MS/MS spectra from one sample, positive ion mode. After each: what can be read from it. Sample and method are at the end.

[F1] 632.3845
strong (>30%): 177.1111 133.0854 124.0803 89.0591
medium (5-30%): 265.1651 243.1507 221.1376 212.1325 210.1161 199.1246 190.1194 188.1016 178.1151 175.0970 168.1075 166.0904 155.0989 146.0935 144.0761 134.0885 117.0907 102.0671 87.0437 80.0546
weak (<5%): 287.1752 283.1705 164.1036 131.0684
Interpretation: Ion formula probably C28H58NO14+. This spectrum alone may not be enough to confirm it. Observed at 274 s.
Annotated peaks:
87.0437 C4H7O2+
89.0591 C4H9O2+
117.0907 C6H13O2+
265.1651 C15H23NO3+•
Structure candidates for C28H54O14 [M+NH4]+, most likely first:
CCCCCC(=O)OCCOCCOCCOCCOCCOCCOCCOCCOCCOCCOCC(=O)O 0.25
not listed 0.75

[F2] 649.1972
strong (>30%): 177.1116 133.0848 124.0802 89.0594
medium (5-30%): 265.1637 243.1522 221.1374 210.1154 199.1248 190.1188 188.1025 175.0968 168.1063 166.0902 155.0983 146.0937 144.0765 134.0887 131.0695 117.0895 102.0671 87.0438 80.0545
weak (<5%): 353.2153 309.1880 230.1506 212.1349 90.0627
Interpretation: Small ions: 89.0594 C4H9O2+, 87.0438 C4H7O2+. Formula: undetermined. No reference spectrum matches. Observed at 274 s.

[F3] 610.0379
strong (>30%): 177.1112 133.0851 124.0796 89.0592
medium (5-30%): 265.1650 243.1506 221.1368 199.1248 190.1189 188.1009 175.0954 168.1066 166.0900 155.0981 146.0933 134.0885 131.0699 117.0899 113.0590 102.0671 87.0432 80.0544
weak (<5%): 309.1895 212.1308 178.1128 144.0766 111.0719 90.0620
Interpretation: Small ions: 89.0592 C4H9O2+, 87.0432 C4H7O2+. Formula: undetermined. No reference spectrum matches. Observed at 275 s.

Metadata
Sample origin: Homo sapiens
MS platform: maXis impact HD
Preparation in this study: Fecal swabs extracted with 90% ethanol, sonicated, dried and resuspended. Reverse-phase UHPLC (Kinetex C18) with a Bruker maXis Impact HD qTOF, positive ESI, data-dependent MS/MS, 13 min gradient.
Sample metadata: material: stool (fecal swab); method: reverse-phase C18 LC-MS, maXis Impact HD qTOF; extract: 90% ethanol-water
Dataset: American Gut Phase 1 - Metabolomics
Tags: human, stool, fecal, metabolome
Accession: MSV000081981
